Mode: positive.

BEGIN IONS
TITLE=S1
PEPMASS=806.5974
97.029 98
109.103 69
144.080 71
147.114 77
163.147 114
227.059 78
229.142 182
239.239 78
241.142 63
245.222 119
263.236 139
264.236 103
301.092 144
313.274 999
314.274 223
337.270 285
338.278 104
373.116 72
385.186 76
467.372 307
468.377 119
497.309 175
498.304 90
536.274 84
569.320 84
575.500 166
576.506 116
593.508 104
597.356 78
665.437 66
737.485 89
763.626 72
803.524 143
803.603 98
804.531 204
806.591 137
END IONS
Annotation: Small ions: 163.147 C12H19+, 97.029 C5H5O2+. RT 646 s.

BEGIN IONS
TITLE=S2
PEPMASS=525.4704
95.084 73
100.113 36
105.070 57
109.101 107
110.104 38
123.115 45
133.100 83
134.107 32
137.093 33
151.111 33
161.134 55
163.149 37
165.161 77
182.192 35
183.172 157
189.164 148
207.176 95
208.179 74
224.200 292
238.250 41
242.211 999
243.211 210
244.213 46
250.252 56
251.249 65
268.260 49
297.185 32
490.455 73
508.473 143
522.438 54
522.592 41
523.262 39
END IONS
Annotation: Small ions: 133.100 C10H13+, 109.101 C8H13+, 105.070 C8H9+. RT 666 s.

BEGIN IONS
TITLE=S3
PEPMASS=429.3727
121.100 46
122.068 34
135.081 63 C9H11O+
137.096 80 C9H13O+
149.095 93
149.116 51
161.098 54
163.110 170
164.110 51
165.090 687 C10H13O2+
166.096 99
167.067 65
175.112 44 C12H15O+
177.090 148 C11H13O2+
191.104 139
203.141 56
204.112 51
205.120 83
215.145 57
219.139 60 C14H19O2+
220.140 36
289.217 34 C19H29O2+ (C10H20 lost)
373.309 34 C25H41O2+ (C4H8 lost)
411.359 77
412.369 55
429.373 999 C29H49O2+ (precursor)
END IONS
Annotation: Tentative composition C29H49O2+. A better scan would help confirm this. Estimated probability 0.88. RT 683 s.

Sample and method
Organism or sample type: Cyanobacteria
MS platform: maXis
Title: Cyanobacteria Plate 32 33 34
